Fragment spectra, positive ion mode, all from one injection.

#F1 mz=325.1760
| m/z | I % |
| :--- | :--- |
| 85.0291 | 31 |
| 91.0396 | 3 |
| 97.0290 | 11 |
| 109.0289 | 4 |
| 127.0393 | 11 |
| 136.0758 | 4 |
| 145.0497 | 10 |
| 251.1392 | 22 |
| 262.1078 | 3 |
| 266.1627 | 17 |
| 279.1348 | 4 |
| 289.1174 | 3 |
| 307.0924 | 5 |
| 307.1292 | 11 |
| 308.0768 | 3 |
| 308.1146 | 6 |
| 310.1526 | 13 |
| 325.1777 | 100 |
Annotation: Losses from the precursor: C2H6O to 279.1348. Best ion formula, uncertain: C16H25N2O5+. Retention 42 s.

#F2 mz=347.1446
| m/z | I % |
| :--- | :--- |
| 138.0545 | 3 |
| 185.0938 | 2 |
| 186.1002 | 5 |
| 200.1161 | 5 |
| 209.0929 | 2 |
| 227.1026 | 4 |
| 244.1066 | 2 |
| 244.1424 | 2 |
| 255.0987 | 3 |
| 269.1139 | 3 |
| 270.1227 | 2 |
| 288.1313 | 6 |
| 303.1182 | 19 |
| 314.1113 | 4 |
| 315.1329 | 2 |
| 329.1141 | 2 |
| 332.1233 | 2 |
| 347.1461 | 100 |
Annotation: [M+H]+ of C14H22N2O8, probably Porphyra-334, COC1=C(NC(C(=O)O)C(C)O)CC(O)(CO)CC1=NCC(=O)O. Retention 43 s.

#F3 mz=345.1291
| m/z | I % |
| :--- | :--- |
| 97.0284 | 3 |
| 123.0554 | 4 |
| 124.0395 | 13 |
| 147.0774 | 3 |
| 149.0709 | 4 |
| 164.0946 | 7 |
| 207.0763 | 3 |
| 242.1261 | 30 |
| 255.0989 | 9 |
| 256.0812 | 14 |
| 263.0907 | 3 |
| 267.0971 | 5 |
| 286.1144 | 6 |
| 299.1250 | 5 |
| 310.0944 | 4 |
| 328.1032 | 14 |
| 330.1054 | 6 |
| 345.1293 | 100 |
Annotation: Losses from the precursor: NH3 to 328.1032, CH2O2 to 299.1250. Best ion formula, uncertain: C14H21N2O8+. Retention 55 s.

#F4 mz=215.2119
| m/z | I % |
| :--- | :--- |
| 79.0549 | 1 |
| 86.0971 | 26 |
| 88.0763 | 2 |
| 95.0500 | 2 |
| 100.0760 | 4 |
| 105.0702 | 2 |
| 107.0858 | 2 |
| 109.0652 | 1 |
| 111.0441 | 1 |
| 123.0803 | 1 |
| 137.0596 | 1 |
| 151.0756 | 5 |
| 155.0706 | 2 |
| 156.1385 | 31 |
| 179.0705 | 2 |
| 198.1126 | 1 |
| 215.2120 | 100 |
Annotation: Losses from the precursor: C3H9N to 156.1385. C12H27N2O+; most likely C12H26N2O as [M+H]+. No structure assigned. Retention 112 s.

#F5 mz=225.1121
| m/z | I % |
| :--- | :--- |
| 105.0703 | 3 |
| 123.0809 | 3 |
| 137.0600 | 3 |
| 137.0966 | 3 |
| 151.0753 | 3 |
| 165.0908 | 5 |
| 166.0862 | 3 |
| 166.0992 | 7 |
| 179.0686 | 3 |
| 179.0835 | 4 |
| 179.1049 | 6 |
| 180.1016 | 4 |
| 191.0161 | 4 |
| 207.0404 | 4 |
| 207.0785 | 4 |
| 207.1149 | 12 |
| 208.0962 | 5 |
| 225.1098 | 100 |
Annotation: Losses from the precursor: C2H4O2 to 165.0908. Low-mass fragments fit 137.0966 C9H13O+, 123.0809 C8H11O+, 105.0703 C8H9+. Retention 138 s.

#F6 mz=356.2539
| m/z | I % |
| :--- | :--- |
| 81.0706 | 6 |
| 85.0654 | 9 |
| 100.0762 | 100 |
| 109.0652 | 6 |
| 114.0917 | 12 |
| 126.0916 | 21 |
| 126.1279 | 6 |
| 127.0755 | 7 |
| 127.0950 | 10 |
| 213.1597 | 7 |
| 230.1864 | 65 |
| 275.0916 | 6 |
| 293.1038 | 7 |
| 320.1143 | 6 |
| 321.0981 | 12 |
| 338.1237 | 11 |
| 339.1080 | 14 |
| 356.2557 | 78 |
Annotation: Low-mass fragments fit 127.0755 C7H11O2+, 126.1279 C8H16N+, 126.0916 C7H12NO+, 114.0917 C6H12NO+, 109.0652 C7H9O+, 100.0762 C5H10NO+, 85.0654 C5H9O+, 81.0706 C6H9+. Candidate ion formulas, none certain: C18H34N3O4+ (60% of fragment height). Retention 161 s.

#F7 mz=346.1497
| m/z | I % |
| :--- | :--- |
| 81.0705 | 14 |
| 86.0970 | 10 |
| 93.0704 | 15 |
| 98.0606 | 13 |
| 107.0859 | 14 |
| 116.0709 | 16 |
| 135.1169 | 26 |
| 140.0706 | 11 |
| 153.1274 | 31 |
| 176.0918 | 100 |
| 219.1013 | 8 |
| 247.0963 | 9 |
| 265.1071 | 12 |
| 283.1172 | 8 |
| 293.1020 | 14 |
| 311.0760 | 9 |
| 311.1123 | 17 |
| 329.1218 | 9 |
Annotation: Losses from the precursor: H2O + NH3 to 311.1123. Ion formula C15H24NO8+; adduct and structure open. A better scan would help confirm this. Retention 166 s.

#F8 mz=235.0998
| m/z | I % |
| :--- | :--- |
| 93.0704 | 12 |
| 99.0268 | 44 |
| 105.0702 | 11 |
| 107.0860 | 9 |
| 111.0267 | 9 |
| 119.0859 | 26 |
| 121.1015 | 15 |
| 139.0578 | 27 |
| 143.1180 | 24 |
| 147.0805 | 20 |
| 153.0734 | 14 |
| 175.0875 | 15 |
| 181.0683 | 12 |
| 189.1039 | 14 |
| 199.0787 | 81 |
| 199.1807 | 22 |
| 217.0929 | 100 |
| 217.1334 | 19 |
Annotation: Losses from the precursor: 2 H2O to 199.0787, 3 H2O to 181.0683. Low-mass fragments fit 119.0859 C9H11+, 107.0860 C8H11+, 105.0702 C8H9+, 93.0704 C7H9+. Retention 167 s.

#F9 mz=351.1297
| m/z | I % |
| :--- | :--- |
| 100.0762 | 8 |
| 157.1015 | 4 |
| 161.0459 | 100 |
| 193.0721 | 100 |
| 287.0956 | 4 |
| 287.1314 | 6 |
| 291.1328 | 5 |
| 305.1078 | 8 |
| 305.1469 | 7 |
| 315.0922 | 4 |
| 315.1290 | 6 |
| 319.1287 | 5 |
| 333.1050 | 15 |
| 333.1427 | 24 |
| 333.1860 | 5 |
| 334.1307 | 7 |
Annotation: Low-mass fragments fit 100.0762 C5H10NO+. Candidate ion formulas, none certain: C15H19N4O6+ (44% of fragment height). Retention 184 s.

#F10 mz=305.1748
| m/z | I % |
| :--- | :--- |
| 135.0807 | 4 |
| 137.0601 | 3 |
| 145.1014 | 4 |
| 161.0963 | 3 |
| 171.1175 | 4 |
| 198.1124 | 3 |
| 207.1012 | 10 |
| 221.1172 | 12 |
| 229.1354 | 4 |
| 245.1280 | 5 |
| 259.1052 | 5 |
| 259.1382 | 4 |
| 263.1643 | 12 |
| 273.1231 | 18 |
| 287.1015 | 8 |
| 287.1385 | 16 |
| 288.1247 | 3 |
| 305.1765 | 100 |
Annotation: Losses from the precursor: C2H2O to 263.1643. Best ion formula, uncertain: C18H25O4+. This spectrum alone may not be enough to confirm it. Retention 221 s.

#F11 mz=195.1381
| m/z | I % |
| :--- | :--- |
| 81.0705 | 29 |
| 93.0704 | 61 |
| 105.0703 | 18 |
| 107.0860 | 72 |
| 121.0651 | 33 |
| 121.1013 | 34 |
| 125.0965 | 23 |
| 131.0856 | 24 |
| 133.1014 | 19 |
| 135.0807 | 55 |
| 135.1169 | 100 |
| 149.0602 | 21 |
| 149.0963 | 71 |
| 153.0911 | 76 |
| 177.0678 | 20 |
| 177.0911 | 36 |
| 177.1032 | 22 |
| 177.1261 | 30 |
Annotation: Losses from the precursor: C3H6 to 153.0911, C2H6O to 149.0963, C2H4O2 to 135.1169. Low-mass fragments fit 149.0963 C10H13O+, 135.1169 C10H15+, 135.0807 C9H11O+, 125.0965 C8H13O+, 121.0651 C8H9O+, 107.0860 C8H11+, 93.0704 C7H9+, 81.0705 C6H9+. Retention 228 s.

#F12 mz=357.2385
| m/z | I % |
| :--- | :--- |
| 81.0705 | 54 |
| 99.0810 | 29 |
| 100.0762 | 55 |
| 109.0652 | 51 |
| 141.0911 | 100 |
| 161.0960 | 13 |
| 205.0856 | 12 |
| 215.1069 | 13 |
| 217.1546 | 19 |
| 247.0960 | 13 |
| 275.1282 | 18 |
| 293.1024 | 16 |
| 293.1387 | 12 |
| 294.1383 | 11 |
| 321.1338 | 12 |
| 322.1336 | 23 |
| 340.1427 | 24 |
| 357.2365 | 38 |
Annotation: Low-mass fragments fit 141.0911 C8H13O2+, 109.0652 C7H9O+, 100.0762 C5H10NO+, 99.0810 C6H11O+, 81.0705 C6H9+. Candidate ion formulas, none certain: C18H33N2O5+ (48% of fragment height). Retention 247 s.

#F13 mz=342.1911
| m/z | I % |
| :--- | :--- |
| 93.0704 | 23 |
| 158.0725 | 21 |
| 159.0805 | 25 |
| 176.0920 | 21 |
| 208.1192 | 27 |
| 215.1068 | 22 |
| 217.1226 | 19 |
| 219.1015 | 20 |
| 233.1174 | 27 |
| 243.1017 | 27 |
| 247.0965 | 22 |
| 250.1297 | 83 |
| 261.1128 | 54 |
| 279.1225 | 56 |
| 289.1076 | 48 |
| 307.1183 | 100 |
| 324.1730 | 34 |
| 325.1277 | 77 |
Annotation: Ion formula C17H28NO6+; adduct and structure open. Retention 254 s.

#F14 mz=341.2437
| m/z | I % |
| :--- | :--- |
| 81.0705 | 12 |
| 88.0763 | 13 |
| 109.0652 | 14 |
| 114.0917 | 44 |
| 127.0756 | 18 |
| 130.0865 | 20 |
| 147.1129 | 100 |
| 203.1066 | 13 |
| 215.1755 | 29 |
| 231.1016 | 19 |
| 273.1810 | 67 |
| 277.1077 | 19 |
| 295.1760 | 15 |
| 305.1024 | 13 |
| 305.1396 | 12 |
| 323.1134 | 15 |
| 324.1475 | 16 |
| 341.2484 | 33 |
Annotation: Losses from the precursor: C5H8 to 273.1810. Best ion formula, uncertain: C18H33N2O4+. Retention 262 s.

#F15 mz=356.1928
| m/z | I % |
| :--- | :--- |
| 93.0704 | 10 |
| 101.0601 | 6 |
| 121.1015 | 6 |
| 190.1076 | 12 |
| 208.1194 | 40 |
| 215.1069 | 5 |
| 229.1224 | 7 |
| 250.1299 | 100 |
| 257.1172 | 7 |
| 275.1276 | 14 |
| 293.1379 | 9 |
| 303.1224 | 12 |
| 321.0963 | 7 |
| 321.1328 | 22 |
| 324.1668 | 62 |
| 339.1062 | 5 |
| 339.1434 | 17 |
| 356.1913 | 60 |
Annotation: Losses from the precursor: CH4O to 324.1668. Low-mass fragments fit 101.0601 C5H9O2+, 93.0704 C7H9+. Retention 281 s.

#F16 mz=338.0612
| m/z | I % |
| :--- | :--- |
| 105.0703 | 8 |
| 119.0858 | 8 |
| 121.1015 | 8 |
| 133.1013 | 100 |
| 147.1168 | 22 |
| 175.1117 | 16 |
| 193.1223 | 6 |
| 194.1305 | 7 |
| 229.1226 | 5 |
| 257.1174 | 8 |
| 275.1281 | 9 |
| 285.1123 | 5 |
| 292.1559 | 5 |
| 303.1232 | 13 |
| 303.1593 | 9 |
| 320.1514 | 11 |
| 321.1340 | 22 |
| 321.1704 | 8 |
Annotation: Low-mass fragments fit 119.0858 C9H11+, 105.0703 C8H9+. Candidate ion formulas, none certain: C16H17ClNO3S+ (55% of fragment height). Retention 306 s.

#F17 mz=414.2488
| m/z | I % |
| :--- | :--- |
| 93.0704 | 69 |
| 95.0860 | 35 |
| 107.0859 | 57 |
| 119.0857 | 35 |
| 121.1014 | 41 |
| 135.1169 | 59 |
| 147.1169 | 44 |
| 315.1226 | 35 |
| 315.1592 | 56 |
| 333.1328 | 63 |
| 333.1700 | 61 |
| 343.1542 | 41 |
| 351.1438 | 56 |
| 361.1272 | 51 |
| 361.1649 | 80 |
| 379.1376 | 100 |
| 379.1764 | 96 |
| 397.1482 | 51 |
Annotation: Ion formula C21H36NO7+; adduct and structure open. A better scan would help confirm this. Some main peaks are unassigned, so the spectrum may be mixed. Retention 329 s.

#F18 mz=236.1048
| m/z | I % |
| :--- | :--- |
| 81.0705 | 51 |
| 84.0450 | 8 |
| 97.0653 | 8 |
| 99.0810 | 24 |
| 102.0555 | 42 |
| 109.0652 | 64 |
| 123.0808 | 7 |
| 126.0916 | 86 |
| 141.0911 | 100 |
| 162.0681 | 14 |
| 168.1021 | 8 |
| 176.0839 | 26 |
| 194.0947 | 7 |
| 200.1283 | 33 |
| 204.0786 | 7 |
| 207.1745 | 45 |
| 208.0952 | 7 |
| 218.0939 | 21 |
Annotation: Losses from the precursor: H2O to 218.0939, HCl to 200.1283, C2H4O2 to 176.0839. Best ion formula, uncertain: C10H19ClNO3+. Retention 333 s.

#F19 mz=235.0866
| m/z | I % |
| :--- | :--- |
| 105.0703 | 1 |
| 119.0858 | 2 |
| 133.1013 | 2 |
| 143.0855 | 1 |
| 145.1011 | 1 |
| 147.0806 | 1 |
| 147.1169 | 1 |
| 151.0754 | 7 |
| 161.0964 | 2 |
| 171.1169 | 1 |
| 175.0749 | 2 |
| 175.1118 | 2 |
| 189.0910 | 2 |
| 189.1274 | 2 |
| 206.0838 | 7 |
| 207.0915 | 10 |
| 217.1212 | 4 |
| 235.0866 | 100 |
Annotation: Losses from the precursor: CO to 207.0915. C15H11N2O+; most likely C15H10N2O as [M+H]+. No structure assigned. Retention 333 s.

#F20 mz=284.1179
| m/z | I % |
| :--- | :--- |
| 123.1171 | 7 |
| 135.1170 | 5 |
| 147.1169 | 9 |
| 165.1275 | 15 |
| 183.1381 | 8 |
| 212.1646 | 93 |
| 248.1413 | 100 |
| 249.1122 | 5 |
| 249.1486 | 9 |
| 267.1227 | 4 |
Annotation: Losses from the precursor: HCl to 248.1413. Low-mass fragments fit 165.1275 C11H17O+, 147.1169 C11H15+, 135.1170 C10H15+, 123.1171 C9H15+. Retention 334 s.

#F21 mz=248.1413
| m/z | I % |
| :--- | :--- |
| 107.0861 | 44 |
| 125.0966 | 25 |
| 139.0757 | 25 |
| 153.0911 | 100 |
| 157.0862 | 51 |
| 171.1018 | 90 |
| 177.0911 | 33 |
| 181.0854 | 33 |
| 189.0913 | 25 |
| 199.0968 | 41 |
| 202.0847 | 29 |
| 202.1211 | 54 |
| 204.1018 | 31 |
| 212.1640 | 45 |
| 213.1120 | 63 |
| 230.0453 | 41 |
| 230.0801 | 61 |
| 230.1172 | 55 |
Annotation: Losses from the precursor: HCl to 212.1640. Low-mass fragments fit 139.0757 C8H11O2+, 125.0966 C8H13O+, 107.0861 C8H11+. Retention 336 s.

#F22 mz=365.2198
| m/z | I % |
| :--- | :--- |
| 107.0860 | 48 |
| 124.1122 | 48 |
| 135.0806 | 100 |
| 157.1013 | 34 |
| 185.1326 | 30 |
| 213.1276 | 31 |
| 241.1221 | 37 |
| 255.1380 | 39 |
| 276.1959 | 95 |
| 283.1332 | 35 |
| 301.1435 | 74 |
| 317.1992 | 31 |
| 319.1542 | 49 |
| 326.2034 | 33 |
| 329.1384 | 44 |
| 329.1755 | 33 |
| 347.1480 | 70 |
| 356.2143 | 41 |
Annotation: Reads as calcium adduct ion (CaC14H35N3O5+). Retention 356 s.

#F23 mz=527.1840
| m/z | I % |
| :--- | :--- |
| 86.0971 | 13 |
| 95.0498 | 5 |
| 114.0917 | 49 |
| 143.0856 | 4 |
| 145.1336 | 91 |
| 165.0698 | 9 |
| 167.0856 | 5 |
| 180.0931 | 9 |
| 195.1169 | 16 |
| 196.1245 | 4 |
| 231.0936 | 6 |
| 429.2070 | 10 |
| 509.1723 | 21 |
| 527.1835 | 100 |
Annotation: Losses from the precursor: H3PO4 to 429.2070. Low-mass fragments fit 145.1336 C7H17N2O+, 114.0917 C6H12NO+, 95.0498 C6H7O+, 86.0971 C5H12N+. Retention 358 s.

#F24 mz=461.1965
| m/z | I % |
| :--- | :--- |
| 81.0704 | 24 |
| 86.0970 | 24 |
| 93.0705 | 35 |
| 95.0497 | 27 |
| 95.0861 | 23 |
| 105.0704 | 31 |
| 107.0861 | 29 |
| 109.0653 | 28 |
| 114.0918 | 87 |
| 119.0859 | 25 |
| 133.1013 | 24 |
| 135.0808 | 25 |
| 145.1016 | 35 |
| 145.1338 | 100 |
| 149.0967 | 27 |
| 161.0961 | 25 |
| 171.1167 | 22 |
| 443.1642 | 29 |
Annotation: Low-mass fragments fit 149.0967 C10H13O+, 145.1338 C7H17N2O+, 114.0918 C6H12NO+, 109.0653 C7H9O+, 107.0861 C8H11+, 105.0704 C8H9+, 95.0497 C6H7O+, 93.0705 C7H9+. Retention 359 s.

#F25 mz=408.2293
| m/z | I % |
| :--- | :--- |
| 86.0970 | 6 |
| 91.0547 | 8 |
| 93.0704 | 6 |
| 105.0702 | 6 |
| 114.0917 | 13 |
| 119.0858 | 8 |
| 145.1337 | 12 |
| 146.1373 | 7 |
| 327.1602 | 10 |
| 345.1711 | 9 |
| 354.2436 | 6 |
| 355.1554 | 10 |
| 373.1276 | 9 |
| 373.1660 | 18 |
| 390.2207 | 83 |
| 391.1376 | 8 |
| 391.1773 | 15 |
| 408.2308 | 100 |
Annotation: Losses from the precursor: H2O to 390.2207. Low-mass fragments fit 145.1337 C7H17N2O+, 119.0858 C9H11+, 114.0917 C6H12NO+, 105.0702 C8H9+, 93.0704 C7H9+, 91.0547 C7H7+, 86.0970 C5H12N+. Retention 368 s.

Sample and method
Source given for the study: environmental samples
Mass spectrometer: Q Exactive
Preparation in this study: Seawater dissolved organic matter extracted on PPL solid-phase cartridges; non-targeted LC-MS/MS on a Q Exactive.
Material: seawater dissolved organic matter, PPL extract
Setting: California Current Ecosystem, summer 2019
Extract: PPL solid-phase extraction
Dataset: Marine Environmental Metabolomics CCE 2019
